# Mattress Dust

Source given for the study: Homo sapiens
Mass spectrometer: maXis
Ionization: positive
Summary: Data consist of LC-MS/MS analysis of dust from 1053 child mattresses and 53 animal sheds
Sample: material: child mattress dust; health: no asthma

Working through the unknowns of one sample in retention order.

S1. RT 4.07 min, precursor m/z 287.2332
MAJOR (above 25% of base peak):
184.169 [C11H22NO+ (*CCCNC(=O)CCCCCCC)]
MINOR (below 25%):
109.102 127.111 [C8H15O+ (*C(=O)CCCCCCC)] 185.172
Which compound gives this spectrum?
Likely carboxymethyl-dimethyl-[3-(octanoylamino)propyl]azanium, CCCCCCCC(=O)NCCC[N+](C)(C)CC(=O)[O-] (C15H30N2O3, [M+H]+).
Chance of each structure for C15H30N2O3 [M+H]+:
- 0.82 carboxymethyl-dimethyl-[3-(octanoylamino)propyl]azanium, CCCCCCCC(=O)NCCC[N+](C)(C)CC(=O)[O-]
- 0.18 none of these

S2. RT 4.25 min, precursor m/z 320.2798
MAJOR (above 25% of base peak):
146.116 [C7H16NO2+] 320.279 [C17H38NO4+ (precursor)]
MINOR (below 25%):
102.092 [C5H12NO+] 132.102 [C6H14NO2+] 170.189 [C11H24N+] 206.138 [C9H20NO4+] 208.154 [C9H22NO4+] 232.226 [C13H30NO2+ (loss of C4H8O2)]
Which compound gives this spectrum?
Ion formula probably C17H38NO4+.

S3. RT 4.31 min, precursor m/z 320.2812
MAJOR (above 25% of base peak):
320.279 [C17H38NO4+ (precursor)]
MINOR (below 25%):
102.092 [C5H12NO+] 146.117 [C7H16NO2+] 170.190 [C11H24N+] 188.199 [C11H26NO+] 190.143 [C9H20NO3+] 208.155 [C9H22NO4+]
What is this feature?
Ion formula probably C17H38NO4+.
Chance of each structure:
- 0.17 2-[2-[2-[2-[methyl(octyl)amino]ethoxy]ethoxy]ethoxy]ethanol, CCCCCCCCN(C)CCOCCOCCOCCO as [M+H]+
- 0.06 bis[2-(2-hydroxyethoxy)ethyl]-methyl-octylazanium, CCCCCCCC[N+](C)(CCOCCO)CCOCCO as [M]+
- 0.77 none of these

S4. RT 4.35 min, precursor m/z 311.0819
MAJOR (above 25% of base peak):
108.044 [C6H6NO+] 156.011 [C6H6NO2S+ (*S(=O)(=O)c1ccc(N)cc1)] 156.077 [C6H10N3O2+ (*Nc1cc(OC)nc(OC)n1)]
MINOR (below 25%):
92.049 [C6H6N+ (*c1ccc(N)cc1)] 127.057 141.053 145.062 154.060 [C6H8N3O2+ (*Nc1cc(OC)nc(OC)n1)] 155.069 157.017 157.047 157.078 173.058 218.023 [C6H8N3O4S+ (*S(=O)(=O)Nc1cc(OC)nc(OC)n1)] 229.074 230.079 245.103 [C12H13N4O2+ (loss of H2O2S)] 246.108 311.083 [C12H15N4O4S+ (precursor)]
Identity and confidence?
Likely Sulfadimethoxine, COc1cc(NS(=O)(=O)c2ccc(N)cc2)nc(OC)n1 (C12H14N4O4S, [M+H]+). Class: Benzene and substituted derivatives.
Chance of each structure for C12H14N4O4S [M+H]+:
- 0.78 Sulfadimethoxine, COc1cc(NS(=O)(=O)c2ccc(N)cc2)nc(OC)n1
- 0.09 sulphamoprine, COc1cc(OC)nc(NS(=O)(=O)c2ccc(N)cc2)n1
- 0.05 Sulfadoxine, COc1ncnc(NS(=O)(=O)c2ccc(N)cc2)c1OC
- 0.08 none of these

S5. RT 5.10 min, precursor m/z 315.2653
MAJOR (above 25% of base peak):
212.201 [C13H26NO+]
MINOR (below 25%):
155.142 [C10H19O+] 213.203
Identity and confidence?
Tentatively 2-[3-(decanoylamino)propyl-dimethylazaniumyl]acetate, CCCCCCCCCC(=O)NCCC[N+](C)(C)CC(=O)[O-] (C17H34N2O3, [M+H]+).
Chance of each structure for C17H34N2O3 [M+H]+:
- 0.54 2-[3-(decanoylamino)propyl-dimethylazaniumyl]acetate, CCCCCCCCCC(=O)NCCC[N+](C)(C)CC(=O)[O-]
- 0.46 none of these

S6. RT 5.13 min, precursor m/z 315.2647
MAJOR (above 25% of base peak):
212.200 [C13H26NO+]
MINOR (below 25%):
155.143 [C10H19O+] 156.146 198.187 213.203
Best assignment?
Tentatively 2-[3-(decanoylamino)propyl-dimethylazaniumyl]acetate, CCCCCCCCCC(=O)NCCC[N+](C)(C)CC(=O)[O-] (C17H34N2O3, [M+H]+).
Chance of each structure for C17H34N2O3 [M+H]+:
- 0.54 2-[3-(decanoylamino)propyl-dimethylazaniumyl]acetate, CCCCCCCCCC(=O)NCCC[N+](C)(C)CC(=O)[O-]
- 0.46 none of these

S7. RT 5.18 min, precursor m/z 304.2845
MAJOR (above 25% of base peak):
304.284 [C17H38NO3+ (precursor)]
MINOR (below 25%):
102.091 [C5H12NO+] 146.119 [C7H16NO2+] 162.117 164.128 [C7H18NO3+] 184.205 [C12H26N+] 198.222 [C13H28N+] 216.232 [C13H30NO+ (loss of C4H8O2)] 217.233 260.261 [C15H34NO2+ (loss of C2H4O)]
Which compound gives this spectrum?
C17H38NO3+; most likely C17H38NO3 as [M]+. No structure assigned.
Chance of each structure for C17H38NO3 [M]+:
- 0.15 CCCCCCCCCC[N+](C)(CCO)CCOCCO (in silico)
- 0.85 none of these

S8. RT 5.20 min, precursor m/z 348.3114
MAJOR (above 25% of base peak):
146.116 [C7H16NO2+] 198.220 [C13H28N+] 348.309 [C19H42NO4+ (precursor)]
MINOR (below 25%):
132.101 [C6H14NO2+] 147.119 184.202 199.225 208.155 [C9H22NO4+] 258.242 [C15H32NO2+ (loss of C4H10O2)] 260.256 [C15H34NO2+ (loss of C4H8O2)]
What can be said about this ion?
Ion formula C19H42NO4+; adduct and structure open. A better scan would help confirm this.
Chance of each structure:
- 0.09 CCCCCCCCCC[N+](C)(CCO)CCOCCOCCO as [M]+ (in silico)
- 0.03 2-[2-[2-[2-[decyl(methyl)amino]ethoxy]ethoxy]ethoxy]ethanol, CCCCCCCCCCN(C)CCOCCOCCOCCO as [M+H]+
- 0.88 none of these

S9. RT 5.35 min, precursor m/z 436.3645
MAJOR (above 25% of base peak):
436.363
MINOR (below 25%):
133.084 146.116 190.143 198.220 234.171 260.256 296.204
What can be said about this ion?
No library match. Ranked ion formulas (unconfirmed): C23H50NO6+ 0.46.

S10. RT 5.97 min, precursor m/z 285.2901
MAJOR (above 25% of base peak):
240.231 [C15H30NO+ (loss of C2H7N)]
MINOR (below 25%):
183.172 226.212 241.234 285.289 [C17H37N2O+ (precursor)]
Identity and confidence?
Tentatively N-[3-(Dimethylamino)propyl]dodecanamide, CCCCCCCCCCCC(=O)NCCCN(C)C or a related isomer (C17H36N2O, [M+H]+). A better scan would help confirm this.
Chance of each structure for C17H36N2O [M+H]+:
- 0.42 N-[3-(Dimethylamino)propyl]dodecanamide, CCCCCCCCCCCC(=O)NCCCN(C)C
- 0.18 N-[2-(dimethylamino)ethyl]tridecanamide, CCCCCCCCCCCCC(=O)NCCN(C)C
- 0.06 N-[3-(ethylamino)propyl]dodecanamide, CCCCCCCCCCCC(=O)NCCCNCC
- 0.34 none of these

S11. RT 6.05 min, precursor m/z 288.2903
MAJOR (above 25% of base peak):
288.289 [C17H38NO2+ (precursor)]
MINOR (below 25%):
102.091 [C5H12NO+] 118.087 [C5H12NO2+] 120.102 [C5H14NO2+] 212.235 [C14H30N+ (loss of C3H8O2)] 226.220 226.250 241.237 242.246 [C15H32NO+ (loss of C2H6O)] 244.263 [C15H34NO+ (loss of C2H4O)] 245.263
Annotation?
Tentatively dodecyl-bis(2-hydroxyethyl)-methylazanium, CCCCCCCCCCCC[N+](C)(CCO)CCO or a related isomer (C17H38NO2, [M]+).
Chance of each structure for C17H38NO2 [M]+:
- 0.55 dodecyl-bis(2-hydroxyethyl)-methylazanium, CCCCCCCCCCCC[N+](C)(CCO)CCO
- 0.45 none of these

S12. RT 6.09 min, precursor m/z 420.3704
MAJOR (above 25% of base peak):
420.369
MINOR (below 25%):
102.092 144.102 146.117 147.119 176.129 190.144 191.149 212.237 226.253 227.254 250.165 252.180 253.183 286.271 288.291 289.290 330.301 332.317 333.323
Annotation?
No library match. Ranked ion formulas (unconfirmed): C23H50NO5+ 0.24.

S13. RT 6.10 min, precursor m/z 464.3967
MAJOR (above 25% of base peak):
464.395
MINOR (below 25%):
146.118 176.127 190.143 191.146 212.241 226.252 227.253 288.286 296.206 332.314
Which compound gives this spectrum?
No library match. Ranked ion formulas (unconfirmed): C25H54NO6+ 0.31.

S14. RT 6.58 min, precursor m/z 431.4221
MAJOR (above 25% of base peak):
146.117 [C7H16NO2+] 298.310 [C19H40NO+] 326.341 [C21H44NO+] 431.421 [C25H55N2O3+ (precursor)]
MINOR (below 25%):
118.086 [C5H12NO2+] 133.065 147.119 254.245 298.273 299.313 327.343 328.345
Best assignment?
[M+H]+ of C25H54N2O3; probably CCCCCCCCCCCCCCCCN(CCO)CCCN(CCO)CCO or a near isomer. Class: Organonitrogen compounds.
Chance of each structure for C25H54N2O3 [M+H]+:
- 0.72 CCCCCCCCCCCCCCCCN(CCO)CCCN(CCO)CCO
- 0.28 none of these

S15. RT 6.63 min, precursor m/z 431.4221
MAJOR (above 25% of base peak):
146.117 [C7H16NO2+] 298.308 [C19H40NO+] 326.340 [C21H44NO+] 327.346 431.419 [C25H55N2O3+ (precursor)]
MINOR (below 25%):
118.085 [C5H12NO2+] 119.084 [C9H11+] 121.042 135.078 [C4H11N2O3+] 136.084 147.121 201.006 254.249 299.312 328.343
Which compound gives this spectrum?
[M+H]+ of C25H54N2O3; probably CCCCCCCCCCCCCCCCN(CCO)CCCN(CCO)CCO or a near isomer. Class: Organonitrogen compounds.
Chance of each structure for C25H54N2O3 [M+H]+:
- 0.72 CCCCCCCCCCCCCCCCN(CCO)CCCN(CCO)CCO
- 0.28 none of these

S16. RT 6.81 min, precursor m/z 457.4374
MAJOR (above 25% of base peak):
146.117 [C7H16NO2+] 352.357 [C23H46NO+] 457.435 [C27H57N2O3+ (precursor)]
MINOR (below 25%):
118.085 [C5H12NO2+] 147.119 324.326 [C21H42NO+] 325.329 337.110 353.359 354.359 391.152 409.152
What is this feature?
Tentatively CCCCCCCCC=CCCCCCCCCN(CCO)CCCN(CCO)CCO or a related isomer (C27H56N2O3, [M+H]+).
Chance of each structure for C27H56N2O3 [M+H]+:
- 0.68 CCCCCCCCC=CCCCCCCCCN(CCO)CCCN(CCO)CCO
- 0.32 none of these

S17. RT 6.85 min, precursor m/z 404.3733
MAJOR (above 25% of base peak):
404.375 [C23H50NO4+ (precursor)]
MINOR (below 25%):
115.964 132.104 [C6H14NO2+] 136.922 146.118 [C7H16NO2+] 147.119 172.944 208.153 [C9H22NO4+] 254.284 [C17H36N+] 255.288 314.301 [C19H40NO2+ (loss of C4H10O2)] 316.320 [C19H42NO2+ (loss of C4H8O2)] 317.323 323.112
Annotation?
Tentatively bis[2-(2-hydroxyethoxy)ethyl]-methyl-tetradecylazanium, CCCCCCCCCCCCCC[N+](C)(CCOCCO)CCOCCO or a related isomer (C23H50NO4, [M]+).
Chance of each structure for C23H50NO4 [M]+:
- 0.60 bis[2-(2-hydroxyethoxy)ethyl]-methyl-tetradecylazanium, CCCCCCCCCCCCCC[N+](C)(CCOCCO)CCOCCO
- 0.40 none of these

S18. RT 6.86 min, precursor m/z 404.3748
MAJOR (above 25% of base peak):
404.374 [C23H50NO4+ (precursor)]
MINOR (below 25%):
113.964 132.099 136.921 146.118 [C7H16NO2+] 147.120 206.139 [C9H20NO4+] 208.154 [C9H22NO4+] 240.268 [C16H34N+] 254.284 [C17H36N+] 255.286 314.303 [C19H40NO2+ (loss of C4H10O2)] 316.321 [C19H42NO2+ (loss of C4H8O2)] 317.317
Annotation?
Tentatively bis[2-(2-hydroxyethoxy)ethyl]-methyl-tetradecylazanium, CCCCCCCCCCCCCC[N+](C)(CCOCCO)CCOCCO or a related isomer (C23H50NO4, [M]+).
Chance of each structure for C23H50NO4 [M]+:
- 0.60 bis[2-(2-hydroxyethoxy)ethyl]-methyl-tetradecylazanium, CCCCCCCCCCCCCC[N+](C)(CCOCCO)CCOCCO
- 0.40 none of these

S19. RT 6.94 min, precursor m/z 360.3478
MAJOR (above 25% of base peak):
360.346 [C21H46NO3+ (precursor)]
MINOR (below 25%):
102.091 [C5H12NO+] 146.117 [C7H16NO2+] 164.129 [C7H18NO3+] 272.292 [C17H38NO+ (loss of C4H8O2)] 316.312
Which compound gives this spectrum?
C21H46NO3+; most likely C21H46NO3 as [M]+. No structure assigned. A better scan would help confirm this.
Chance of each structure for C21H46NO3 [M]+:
- 0.15 CCCCCCCCCCCCCC[N+](C)(CCO)CCOCCO (in silico)
- 0.85 none of these

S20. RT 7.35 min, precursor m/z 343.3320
MAJOR (above 25% of base peak):
282.280 [C18H36NO+ (loss of C2H7NO)]
MINOR (below 25%):
283.282 284.284 326.305 [C20H40NO2+ (loss of NH3)] 327.308 343.331 [C20H43N2O2+ (precursor)]
Identity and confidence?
C20H43N2O2+; most likely C20H42N2O2 as [M+H]+. No structure assigned.
Chance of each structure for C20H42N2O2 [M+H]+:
- 0.30 N-[2-(2-hydroxyethylamino)ethyl]hexadecanamide, CCCCCCCCCCCCCCCC(=O)NCCNCCO
- 0.09 CCCCCCCCCCCCCCCC(=O)N(CCN)CCO (in silico)
- 0.61 none of these

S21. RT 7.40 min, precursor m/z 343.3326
MAJOR (above 25% of base peak):
255.232 [C16H31O2+ (loss of C4H12N2)] 282.280 [C18H36NO+ (loss of C2H7NO)]
MINOR (below 25%):
256.232 283.283 284.288 326.303 [C20H40NO2+ (loss of NH3)] 327.305 343.331 [C20H43N2O2+ (precursor)]
What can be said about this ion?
C20H43N2O2+; most likely C20H42N2O2 as [M+H]+. No structure assigned.
Chance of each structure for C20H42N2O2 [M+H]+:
- 0.30 N-[2-(2-hydroxyethylamino)ethyl]hexadecanamide, CCCCCCCCCCCCCCCC(=O)NCCNCCO
- 0.09 CCCCCCCCCCCCCCCC(=O)N(CCN)CCO (in silico)
- 0.61 none of these

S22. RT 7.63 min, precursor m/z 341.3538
MAJOR (above 25% of base peak):
296.295 [C19H38NO+ (loss of C2H7N)]
MINOR (below 25%):
282.280 297.297 298.300 341.354 [C21H45N2O+ (precursor)]
What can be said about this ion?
[M+H]+ of C21H44N2O; probably N-[3-(dimethylamino)propyl]hexadecanamide, CCCCCCCCCCCCCCCC(=O)NCCCN(C)C or a near isomer. Class: Fatty Acyls.
Chance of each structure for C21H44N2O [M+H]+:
- 0.74 N-[3-(dimethylamino)propyl]hexadecanamide, CCCCCCCCCCCCCCCC(=O)NCCCN(C)C
- 0.26 none of these
